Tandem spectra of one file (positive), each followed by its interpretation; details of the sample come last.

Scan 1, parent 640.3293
149.023 (100, C8H5O3+), 83.086 (77, C6H11+), 477.248 (62, C26H37O8+), 111.044 (54, C6H7O2+), 231.101 (33, C14H15O3+), 101.060 (32, C5H9O2+), 167.034 (31, C8H7O4+), 129.055 (25, C6H9O3+), 359.148 (23, C20H23O6+), 478.251 (21)
ID: Ion formula probably C32H50NO12+. Estimated probability 0.68. Observed at 5.2 min.
Structure candidates for C32H46O12 [M+NH4]+, most likely first: O=C(O)CCCCC(=O)OCCCCCCOC(=O)c1ccc(C(=O)OCCCCCCOC(=O)CCCCC(=O)O)cc1 (in silico) (12%) | something else (88%)

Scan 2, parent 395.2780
395.277 (100, precursor), 89.060 (13), 133.086 (8), 81.070 (5, C6H9+), 95.086 (5, C7H11+), 109.101 (4, C8H13+), 97.065 (4, C6H9O+), 239.149 (4), 379.306 (4), 125.096 (4, C8H13O+)
ID: Ion formula probably C21H40NaO5+. Estimated probability 0.56. Observed at 5.2 min.

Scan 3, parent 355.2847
95.086 (100, C7H11+), 81.070 (94, C6H9+), 109.101 (71, C8H13+), 245.226 (66, C18H29+), 263.237 (53, C18H31O+ loss of C3H8O3), 121.101 (45, C9H13+), 123.117 (38, C9H15+), 83.086 (35, C6H11+), 133.101 (34), 161.132 (34, C12H17+)
ID: Likely formula C21H38O4 ([M+H]+, ion C21H39O4+). Estimated probability 0.95. Observed at 5.2 min.

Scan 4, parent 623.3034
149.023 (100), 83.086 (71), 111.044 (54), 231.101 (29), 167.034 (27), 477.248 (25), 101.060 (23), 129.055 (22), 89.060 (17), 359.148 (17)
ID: Precursor loses C6H10O4 to 477.248. Small ions: 101.060 C5H9O2+, 89.060 C4H9O2+, 83.086 C6H11+. Often a marker: 89.060 (polyethylene glycol unit); isomers are possible. Candidate ion formulas, none certain: C32H47O12+ 0.17. Observed at 5.2 min.

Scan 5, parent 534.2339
149.060 (100, C9H9O2+), 193.086 (20, C11H13O3+), 105.034 (12, C7H5O+), 150.063 (10), 89.060 (9, C4H9O2+), 113.060 (5, C6H9O2+), 133.086 (5), 125.096 (4, C8H13O+)
ID: Likely formula C27H32O10 ([M+NH4]+, ion C27H36NO10+). Estimated probability 0.89. Observed at 5.2 min.
Structure candidates for C27H32O10 [M+NH4]+, most likely first: O=C(CCCC(=O)OCCOCCOC(=O)c1ccccc1)OCCOCCOC(=O)c1ccccc1 (in silico) (17%) | CC(CC(=O)OCCOCCOC(=O)c1ccccc1)C(=O)OCCOCCOC(=O)c1ccccc1 (in silico) (3%) | something else (80%)

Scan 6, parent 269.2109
155.106 (100, C9H15O2+), 125.096 (45, C8H13O+), 251.200 (37, C16H27O2+ loss of H2O), 223.205 (31, C15H27O+ loss of CH2O2), 81.070 (29, C6H9+), 95.086 (28, C7H11+), 121.101 (22, C9H13+), 141.127 (22, C9H17O+), 109.101 (22, C8H13+), 135.117 (18, C10H15+)
ID: A weak lead: FA 16:2;O, C16H28O3, [M+H]+. Estimated probability 0.55. Observed at 5.2 min.

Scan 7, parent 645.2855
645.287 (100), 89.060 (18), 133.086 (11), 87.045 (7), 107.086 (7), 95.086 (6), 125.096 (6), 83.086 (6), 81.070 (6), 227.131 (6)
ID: Small ions: 107.086 C8H11+, 95.086 C7H11+, 89.060 C4H9O2+, 87.045 C4H7O2+, 83.086 C6H11+, 81.070 C6H9+. Often a marker: 89.060 (polyethylene glycol unit); isomers are possible. Candidate ion formulas, none certain: C29H45N2O14+ 0.10. Observed at 5.2 min.

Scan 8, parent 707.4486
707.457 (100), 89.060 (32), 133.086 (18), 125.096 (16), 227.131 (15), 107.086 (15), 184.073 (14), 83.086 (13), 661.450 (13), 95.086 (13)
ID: Small ions: 107.086 C8H11+, 95.086 C7H11+, 89.060 C4H9O2+, 83.086 C6H11+. Often a marker: 89.060 (polyethylene glycol unit); isomers are possible. Observed at 5.2 min.

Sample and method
Source given for the study: environmental samples
Acquired on: Q Exactive
Preparation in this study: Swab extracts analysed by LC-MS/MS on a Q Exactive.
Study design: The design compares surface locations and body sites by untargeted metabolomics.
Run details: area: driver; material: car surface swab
Data set: MS Human habitat Group 3
Tags: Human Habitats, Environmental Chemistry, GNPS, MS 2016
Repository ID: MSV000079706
